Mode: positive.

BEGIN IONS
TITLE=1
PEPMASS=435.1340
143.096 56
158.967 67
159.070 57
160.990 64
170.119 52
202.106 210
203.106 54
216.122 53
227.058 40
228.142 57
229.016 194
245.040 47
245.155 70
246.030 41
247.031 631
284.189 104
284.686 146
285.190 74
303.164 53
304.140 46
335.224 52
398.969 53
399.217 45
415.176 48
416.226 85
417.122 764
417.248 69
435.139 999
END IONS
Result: Precursor loses H2O to 417.122. Low-mass fragments fit 170.119 C9H16NO2+. Eluted at 821 s.

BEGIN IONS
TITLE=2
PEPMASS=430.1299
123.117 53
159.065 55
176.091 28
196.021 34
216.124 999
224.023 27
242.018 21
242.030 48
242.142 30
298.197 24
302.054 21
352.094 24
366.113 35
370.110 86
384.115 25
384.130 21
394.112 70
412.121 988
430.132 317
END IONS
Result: Precursor loses H2O to 412.121. Low-mass fragments fit 123.117 C9H15+. Eluted at 820 s.

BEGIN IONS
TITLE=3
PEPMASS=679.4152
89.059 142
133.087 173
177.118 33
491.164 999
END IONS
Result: Tentative composition C30H63O16+. This scan alone may not settle the call. Much of the strong signal is not assigned to this ion. Eluted at 821 s.

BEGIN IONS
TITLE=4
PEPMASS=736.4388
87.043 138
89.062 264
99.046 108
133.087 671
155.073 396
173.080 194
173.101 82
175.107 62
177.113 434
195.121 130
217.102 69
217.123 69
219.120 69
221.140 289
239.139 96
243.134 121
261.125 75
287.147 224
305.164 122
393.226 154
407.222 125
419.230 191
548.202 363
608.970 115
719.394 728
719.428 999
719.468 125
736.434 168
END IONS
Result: Low-mass fragments fit 99.046 C5H7O2+, 87.043 C4H7O2+. Eluted at 818 s.

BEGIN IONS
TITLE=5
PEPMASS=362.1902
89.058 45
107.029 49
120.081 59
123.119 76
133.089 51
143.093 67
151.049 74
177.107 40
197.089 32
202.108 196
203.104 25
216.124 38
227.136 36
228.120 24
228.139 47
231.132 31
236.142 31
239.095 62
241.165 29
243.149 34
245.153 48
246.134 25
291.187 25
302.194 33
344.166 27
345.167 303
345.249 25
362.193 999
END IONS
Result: Precursor loses NH3 to 345.167. Low-mass fragments fit 120.081 C8H10N+. Possible markers: 120.081 (phenylalanine immonium). Eluted at 819 s.

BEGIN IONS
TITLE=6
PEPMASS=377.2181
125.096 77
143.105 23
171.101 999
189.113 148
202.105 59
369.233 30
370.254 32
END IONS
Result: Ion formula C18H33O8+; adduct and structure open. This scan alone may not settle the call. Eluted at 820 s.
Annotated peaks: 125.096 C8H13O+ | 171.101 C9H15O3+ | 189.113 C9H17O4+

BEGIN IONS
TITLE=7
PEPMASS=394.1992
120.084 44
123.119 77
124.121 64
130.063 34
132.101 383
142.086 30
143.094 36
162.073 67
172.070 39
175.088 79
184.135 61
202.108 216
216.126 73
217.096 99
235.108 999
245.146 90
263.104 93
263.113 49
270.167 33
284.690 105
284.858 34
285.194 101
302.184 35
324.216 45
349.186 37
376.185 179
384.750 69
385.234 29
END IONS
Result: Tentative composition C19H28N3O6+. Eluted at 820 s.
Ranked candidates for C19H27N3O6 [M+H]+: Asp-Phe-Leu, CC(C)CC(NC(=O)C(Cc1ccccc1)NC(=O)C(N)CC(=O)O)C(=O)O (0.10) | Phe-Asp-Leu, CC(C)CC(NC(=O)C(CC(=O)O)NC(=O)C(N)Cc1ccccc1)C(=O)O (0.06) | Asp-Phe-Ile, CCC(C)C(NC(=O)C(Cc1ccccc1)NC(=O)C(N)CC(=O)O)C(=O)O (0.05) | Phe-Asp-Ile, CCC(C)C(NC(=O)C(CC(=O)O)NC(=O)C(N)Cc1ccccc1)C(=O)O (0.05) | COC(=O)C(NC(=O)C(Cc1ccccc1)NC(=O)C(N)CC(=O)O)C(C)C (in silico) (0.04) | something else (0.70)
Annotated peaks: 132.101 C6H14NO2+ | 175.088 C10H11N2O+ | 184.135 C10H18NO2+ | 202.108 C9H16NO4+ | 217.096 C12H13N2O2+ | 235.108 C12H15N2O3+ | 263.104 C13H15N2O4+ | 285.194 C18H25N2O+ | 376.185 C19H26N3O5+ (H2O lost)

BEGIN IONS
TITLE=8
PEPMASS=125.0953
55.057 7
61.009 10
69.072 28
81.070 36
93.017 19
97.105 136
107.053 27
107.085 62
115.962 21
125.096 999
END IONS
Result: Tentative composition C8H13O+. This scan alone may not settle the call. Eluted at 821 s.

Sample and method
Organism: Aspergillus sydowii
Mass spectrometer: TripleTOF 5600
Preparation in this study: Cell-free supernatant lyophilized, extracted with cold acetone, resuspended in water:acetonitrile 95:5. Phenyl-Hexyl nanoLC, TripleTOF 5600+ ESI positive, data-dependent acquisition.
Run details: treatment: 1 M NaCl (optimal); material: culture supernatant; strain: EXF-12860; time: 4 days; method: TripleTOF 5600+ positive, Phenyl-Hexyl nanoLC
Dataset: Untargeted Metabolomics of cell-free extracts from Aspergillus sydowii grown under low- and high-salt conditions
